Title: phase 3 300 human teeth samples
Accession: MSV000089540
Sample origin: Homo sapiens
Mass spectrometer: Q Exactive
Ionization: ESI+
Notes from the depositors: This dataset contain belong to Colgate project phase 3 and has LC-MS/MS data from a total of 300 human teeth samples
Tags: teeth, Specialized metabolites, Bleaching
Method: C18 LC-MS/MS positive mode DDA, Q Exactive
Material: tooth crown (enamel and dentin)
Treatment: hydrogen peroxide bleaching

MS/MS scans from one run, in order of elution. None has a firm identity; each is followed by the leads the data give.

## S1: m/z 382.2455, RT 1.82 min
strong (>30%): 70.065 [C4H8N+] 127.087 [C6H11N2O+] 129.102 [C6H13N2O+] 155.082 [C7H11N2O2+]
medium (5-30%): 72.081 [C4H10N+] 115.087 [C5H11N2O+] 169.134 [C9H17N2O+] 173.092 [C7H13N2O3+] 183.077 [C8H11N2O3+] 183.149 [C10H19N2O+] 236.140 [C12H18N3O2+] 254.115 [C11H16N3O4+]
weak (<5%): 86.060 86.097 [C5H12N+] 116.071 [C5H10NO2+] 128.090 130.106 140.071 211.108 211.144 212.141 226.154
Which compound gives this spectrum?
Ion C18H32N5O4+, likely [M+H]+ of C18H31N5O4; structure open.

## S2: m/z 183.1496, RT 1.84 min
strong (>30%): 70.065 [C4H8N+] 72.081 [C4H10N+] 74.097 [C4H12N+] 84.045 [C4H6NO+ loss of C6H13N] 84.081 [C5H10N+ loss of C5H9NO] 86.097 [C5H12N+ loss of C5H7NO] 140.107 [C8H14NO+ loss of C2H5N] 166.086 168.102
medium (5-30%): 69.070 [C5H9+] 84.960 87.100 100.076 [C5H10NO+ loss of C5H9N] 109.065 [C7H9O+ loss of C3H10N2] 114.957 123.080 [C8H11O+ loss of C2H8N2] 124.076 [C7H10NO+ loss of C3H9N] 125.060 126.055 126.091 [C7H12NO+ loss of C3H7N] 138.092 [C8H12NO+ loss of C2H7N] 168.139
What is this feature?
Best ion formula, uncertain: C10H19N2O+. A better scan would help confirm this.

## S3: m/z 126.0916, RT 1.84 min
strong (>30%): 55.055 [C4H7+ loss of C3H5NO] 58.029 [C2H4NO+ loss of C5H8] 60.045 [C2H6NO+ loss of C5H6] 68.050 [C4H6N+ loss of C3H6O] 68.983 69.070 [C5H9+ loss of C2H3NO] 70.066 [C4H8N+ loss of C3H4O] 71.086 [C5H11+ loss of C2HNO] 72.081 [C4H10N+ loss of C3H2O] 81.070 [C6H9+ loss of CH3NO] 82.014 82.065 [C5H8N+ loss of C2H4O] 84.081 [C5H10N+ loss of C2H2O] 85.040 85.065 [C5H9O+ loss of C2H3N] 86.060 [C4H8NO+ loss of C3H4] 86.097 86.993 100.024 105.003 109.065 [C7H9O+ loss of NH3] 110.009
Which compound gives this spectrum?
Best ion formula, uncertain: C7H12NO+.

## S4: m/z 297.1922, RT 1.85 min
strong (>30%): 70.066 [C4H8N+] 169.134 [C9H17N2O+]
medium (5-30%): 72.081 [C4H10N+] 127.087 [C6H11N2O+] 129.067 [C5H9N2O2+] 143.118 [C7H15N2O+] 155.082 [C7H11N2O2+]
weak (<5%): 71.069 84.044 84.081 86.097 98.060 100.076 [C5H10NO+] 101.071 [C4H9N2O+] 115.087 124.076 129.103 [C6H13N2O+] 139.087 140.071 141.102 170.136 226.155 [C11H20N3O2+ loss of C3H5NO]
Annotation?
Best ion formula, uncertain: C14H25N4O3+.

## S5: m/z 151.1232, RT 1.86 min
strong (>30%): 70.066 [C4H8N+ loss of C5H7N] 84.081 [C5H10N+ loss of C4H5N] 93.070 [C7H9+ loss of C2H6N2] 96.081 [C6H10N+ loss of C3H5N] 97.065 108.081 [C7H10N+ loss of C2H5N] 111.081 111.092 [C6H11N2+ loss of C3H4] 125.071 126.092 136.076
medium (5-30%): 58.066 [C3H8N+ loss of C6H7N] 59.073 82.065 [C5H8N+ loss of C4H7N] 86.060 94.065 [C6H8N+ loss of C3H7N] 95.049 97.076 [C5H9N2+ loss of C4H6] 109.076 [C6H9N2+ loss of C3H6] 124.076 125.107 [C7H13N2+ loss of C2H2] 130.017
Identity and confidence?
Best ion formula, uncertain: C9H15N2+.

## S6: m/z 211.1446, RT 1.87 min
strong (>30%): 105.034 [C7H5O+] 149.060 193.134 [C11H17N2O+ loss of H2O] 211.144 [C11H19N2O2+ (precursor)]
medium (5-30%): 70.065 [C4H8N+] 84.081 [C5H10N+] 124.051 124.076 [C7H10NO+ loss of C4H9NO] 125.107 [C7H13N2+ loss of C4H6O2] 138.091 [C8H12NO+ loss of C3H7NO] 139.087 [C7H11N2O+ loss of C4H8O] 165.102 [C9H13N2O+ loss of C2H6O] 166.086 [C9H12NO2+ loss of C2H7N] 167.118 [C9H15N2O+ loss of C2H4O] 176.071 183.149 [C10H19N2O+ loss of CO] 193.098 194.117 [C11H16NO2+ loss of NH3]
weak (<5%): 98.060 [C5H8NO+] 151.086 [C8H11N2O+ loss of C3H8O] 152.071 [C8H10NO2+ loss of C3H9N] 152.107 [C9H14NO+ loss of C2H5NO]
Best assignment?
Composition C11H19N2O2+; not identified further.
Structure candidates for C11H18N2O2 [M+H]+, most likely first: Cyclo(proline-leucine), CC(C)CC1NC(=O)C2CCCN2C1=O 12%; something else 88%

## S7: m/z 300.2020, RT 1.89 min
strong (>30%): 89.060 [C4H9O2+] 133.086 [C6H13O3+]
medium (5-30%): 70.066 75.056 86.097 115.087 126.056 177.113 197.129 283.175 [C12H27O7+ loss of NH3]
weak (<5%): 72.081 76.040 84.045 87.044 90.063 98.060 116.071 129.067 141.067 195.125 198.133 239.148
What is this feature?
[M+NH4]+ of C12H26O7, probably Hexaethylene glycol, OCCOCCOCCOCCOCCOCCO.
Structure candidates for C12H26O7 [M+NH4]+, most likely first: Hexaethylene glycol, OCCOCCOCCOCCOCCOCCO 71%; something else 29%

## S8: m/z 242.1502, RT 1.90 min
strong (>30%): 86.097 [C5H12N+] 197.129 [C10H17N2O2+ loss of CH3NO]
medium (5-30%): 70.065 [C4H8N+] 84.045 [C4H6NO+] 129.066 [C5H9N2O2+] 141.066 [C6H9N2O2+]
weak (<5%): 69.070 72.081 84.081 86.060 87.100 97.065 112.039 113.071 114.055 114.092 129.102 131.118 140.107 168.102 198.133 225.123 [C11H17N2O3+ loss of NH3]
Identity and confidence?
Tentatively CC(C)CC1NC(=O)C(CCC(N)=O)NC1=O or a related isomer (C11H19N3O3, [M+H]+).
Structure candidates for C11H19N3O3 [M+H]+, most likely first: CC(C)CC1NC(=O)C(CCC(N)=O)NC1=O 51%; CC(C)CC(NC(=O)C1CCC(=O)N1)C(N)=O 14%; something else 35%
